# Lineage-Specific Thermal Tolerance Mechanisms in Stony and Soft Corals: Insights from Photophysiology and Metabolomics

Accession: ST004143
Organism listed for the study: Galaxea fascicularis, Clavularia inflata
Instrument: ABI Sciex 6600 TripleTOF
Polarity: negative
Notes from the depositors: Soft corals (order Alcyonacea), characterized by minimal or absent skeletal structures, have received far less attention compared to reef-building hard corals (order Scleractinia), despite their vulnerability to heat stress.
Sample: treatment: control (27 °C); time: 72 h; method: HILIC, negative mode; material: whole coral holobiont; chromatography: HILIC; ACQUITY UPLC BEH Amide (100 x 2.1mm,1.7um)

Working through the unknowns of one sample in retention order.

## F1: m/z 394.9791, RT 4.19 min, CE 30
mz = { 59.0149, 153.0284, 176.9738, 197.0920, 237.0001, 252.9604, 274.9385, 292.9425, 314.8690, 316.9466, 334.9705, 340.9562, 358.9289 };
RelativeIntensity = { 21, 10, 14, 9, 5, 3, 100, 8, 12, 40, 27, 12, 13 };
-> Reads as inorganic or metal-containing ion.

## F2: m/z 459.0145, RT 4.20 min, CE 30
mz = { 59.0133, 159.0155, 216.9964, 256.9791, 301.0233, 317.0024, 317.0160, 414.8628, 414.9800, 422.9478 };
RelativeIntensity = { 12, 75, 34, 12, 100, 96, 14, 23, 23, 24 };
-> Reads as inorganic or metal-containing ion. A better scan would help confirm this.

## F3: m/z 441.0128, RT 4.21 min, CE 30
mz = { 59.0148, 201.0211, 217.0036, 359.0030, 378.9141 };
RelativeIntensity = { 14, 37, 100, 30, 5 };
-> Low-mass fragments fit 59.0148 C2H3O2-. Tentative formulas, best first: C17H13O12S-, score 0.60. If right, neutral C17H14O12S, [M-H]-. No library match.

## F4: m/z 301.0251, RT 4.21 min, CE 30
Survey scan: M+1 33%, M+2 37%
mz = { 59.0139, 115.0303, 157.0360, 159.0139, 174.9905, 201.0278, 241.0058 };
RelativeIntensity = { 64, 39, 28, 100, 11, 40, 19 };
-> Neutral losses: C2H4O2 to 241.0058. Low-mass fragments fit 59.0139 C2H3O2-. Formula: undetermined. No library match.

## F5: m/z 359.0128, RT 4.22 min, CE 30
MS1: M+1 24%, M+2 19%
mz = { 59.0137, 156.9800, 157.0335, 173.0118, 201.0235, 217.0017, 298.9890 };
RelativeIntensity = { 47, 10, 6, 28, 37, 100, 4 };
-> Low-mass fragments fit 59.0137 C2H3O2-. Tentative formulas, best first: C10H15O10S2-, score 0.23. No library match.

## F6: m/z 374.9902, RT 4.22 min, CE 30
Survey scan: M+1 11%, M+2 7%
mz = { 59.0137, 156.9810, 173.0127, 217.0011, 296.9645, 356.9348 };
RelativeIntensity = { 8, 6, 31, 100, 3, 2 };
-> Low-mass fragments fit 59.0137 C2H3O2-. Tentative formulas, best first: C10H9N4O8P2-, score 0.11. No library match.

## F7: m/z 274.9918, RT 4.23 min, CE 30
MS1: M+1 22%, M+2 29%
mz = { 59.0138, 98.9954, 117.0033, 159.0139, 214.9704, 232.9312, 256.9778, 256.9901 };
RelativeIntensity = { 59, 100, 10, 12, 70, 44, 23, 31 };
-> Reads as inorganic or metal-containing ion. A better scan would help confirm this.

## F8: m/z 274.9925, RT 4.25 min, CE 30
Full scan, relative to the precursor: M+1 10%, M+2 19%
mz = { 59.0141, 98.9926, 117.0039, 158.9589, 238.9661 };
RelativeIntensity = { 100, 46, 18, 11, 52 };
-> Reads as inorganic or metal-containing ion. A better scan would help confirm this.

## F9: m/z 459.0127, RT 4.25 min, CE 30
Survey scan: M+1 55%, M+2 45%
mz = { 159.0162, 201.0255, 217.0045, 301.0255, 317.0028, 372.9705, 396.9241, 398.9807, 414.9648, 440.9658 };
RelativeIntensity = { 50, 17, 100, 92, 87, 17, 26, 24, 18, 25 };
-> Reads as inorganic or metal-containing ion. A better scan would help confirm this.

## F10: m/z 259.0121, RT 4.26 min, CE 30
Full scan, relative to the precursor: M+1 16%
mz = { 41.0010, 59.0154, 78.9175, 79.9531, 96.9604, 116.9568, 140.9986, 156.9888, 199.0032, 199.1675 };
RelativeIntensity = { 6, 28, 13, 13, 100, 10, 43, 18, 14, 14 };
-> Best ion formula, uncertain: C6H11O9S-. Much of the strong signal is not assigned to this ion.

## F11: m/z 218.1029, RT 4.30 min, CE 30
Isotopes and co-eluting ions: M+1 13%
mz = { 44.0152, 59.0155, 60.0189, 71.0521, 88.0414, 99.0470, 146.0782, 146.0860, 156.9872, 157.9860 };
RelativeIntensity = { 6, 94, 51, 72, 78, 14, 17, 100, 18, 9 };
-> Composition C9H16NO5-; not identified further. A better scan would help confirm this. Much of the strong signal is not assigned to this ion.

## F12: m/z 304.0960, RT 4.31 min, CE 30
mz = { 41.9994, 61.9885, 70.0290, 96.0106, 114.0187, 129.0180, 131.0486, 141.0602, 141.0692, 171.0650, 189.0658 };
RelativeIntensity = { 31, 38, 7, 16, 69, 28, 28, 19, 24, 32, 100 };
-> Best ion formula, uncertain: C11H18N3O5S-.
Peaks:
m/z 41.9994 CNO-
m/z 70.0290 C3H4NO-
m/z 114.0187 C4H4NO3-
m/z 129.0180 C3H3N3O3-•
m/z 131.0486 C7H5N3-•
m/z 189.0658 C10H9N2O2-

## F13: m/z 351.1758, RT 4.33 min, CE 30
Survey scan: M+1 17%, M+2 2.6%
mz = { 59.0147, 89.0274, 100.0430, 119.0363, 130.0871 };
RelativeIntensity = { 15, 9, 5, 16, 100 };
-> Best ion formula, uncertain: C14H27N2O8-.
Peaks:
m/z 59.0147 C2H3O2-
m/z 130.0871 C6H12NO2-

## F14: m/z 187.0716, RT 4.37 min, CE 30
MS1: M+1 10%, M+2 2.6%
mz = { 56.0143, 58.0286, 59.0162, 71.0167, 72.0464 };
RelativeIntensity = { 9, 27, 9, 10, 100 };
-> Ion C7H11N2O4-, likely [M-H]- of C7H12N2O4; structure open. A better scan would help confirm this.
Peaks:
m/z 56.0143 C2H2NO-
m/z 58.0286 C2H4NO-
m/z 72.0464 C3H6NO-

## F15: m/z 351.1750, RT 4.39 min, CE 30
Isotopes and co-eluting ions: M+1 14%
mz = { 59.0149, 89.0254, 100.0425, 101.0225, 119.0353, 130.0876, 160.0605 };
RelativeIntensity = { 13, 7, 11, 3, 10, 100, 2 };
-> Best ion formula, uncertain: C14H27N2O8-.
Peaks:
m/z 59.0149 C2H3O2-
m/z 89.0254 C3H5O3-
m/z 119.0353 C4H7O4-
m/z 130.0876 C6H12NO2-

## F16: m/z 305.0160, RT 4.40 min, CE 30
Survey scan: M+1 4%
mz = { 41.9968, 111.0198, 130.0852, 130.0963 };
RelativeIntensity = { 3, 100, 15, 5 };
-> Best ion formula, uncertain: C7H13O11S-. Another ion of the same compound would help confirm this. Much of the strong signal is not assigned to this ion.

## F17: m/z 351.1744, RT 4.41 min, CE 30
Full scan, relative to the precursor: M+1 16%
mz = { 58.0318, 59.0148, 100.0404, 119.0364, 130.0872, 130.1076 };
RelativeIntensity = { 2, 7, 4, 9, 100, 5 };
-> Best ion formula, uncertain: C14H27N2O8-.
Peaks:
m/z 59.0148 C2H3O2-
m/z 130.0872 C6H12NO2-

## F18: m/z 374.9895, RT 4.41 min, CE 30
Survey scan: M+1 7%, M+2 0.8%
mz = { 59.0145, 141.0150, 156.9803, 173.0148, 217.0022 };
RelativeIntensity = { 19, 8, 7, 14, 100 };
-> Low-mass fragments fit 59.0145 C2H3O2-. Tentative formulas, best first: C10H9N4O8P2-, score 0.40. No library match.

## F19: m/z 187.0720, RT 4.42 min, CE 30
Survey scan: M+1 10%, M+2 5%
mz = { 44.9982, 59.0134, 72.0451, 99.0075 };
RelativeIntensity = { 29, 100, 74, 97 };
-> Ion C7H11N2O4-, likely [M-H]- of C7H12N2O4; structure open.
Peaks:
m/z 44.9982 CHO2-
m/z 59.0134 C2H3O2-
m/z 72.0451 C3H6NO-
m/z 99.0075 C4H3O3- (C3H8N2O lost)

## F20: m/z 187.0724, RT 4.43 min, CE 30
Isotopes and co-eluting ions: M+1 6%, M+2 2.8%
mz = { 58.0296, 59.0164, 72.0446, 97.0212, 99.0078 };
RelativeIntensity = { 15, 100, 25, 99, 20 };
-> Best ion formula, uncertain: C7H11N2O4-. Much of the strong signal is not assigned to this ion.

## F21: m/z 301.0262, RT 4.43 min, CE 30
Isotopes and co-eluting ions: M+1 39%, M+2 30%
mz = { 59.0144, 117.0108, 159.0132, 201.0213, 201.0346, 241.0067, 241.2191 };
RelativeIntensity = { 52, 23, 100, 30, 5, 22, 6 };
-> Neutral losses: C2H4O2 to 241.0067. Low-mass fragments fit 59.0144 C2H3O2-. Formula: undetermined. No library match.

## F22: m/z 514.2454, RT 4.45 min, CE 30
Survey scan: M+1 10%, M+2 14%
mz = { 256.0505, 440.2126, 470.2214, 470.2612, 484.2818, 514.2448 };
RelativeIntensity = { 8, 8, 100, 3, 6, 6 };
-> Tentative formulas, best first: C25H40NO8S-, score 0.51. If right, neutral C25H41NO8S, [M-H]-. Under C25H40NO8S-: fragments: 470.2214 C23H36NO7S-, 440.2126 C22H34NO6S-, 256.0505 C7H14NO7S-. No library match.
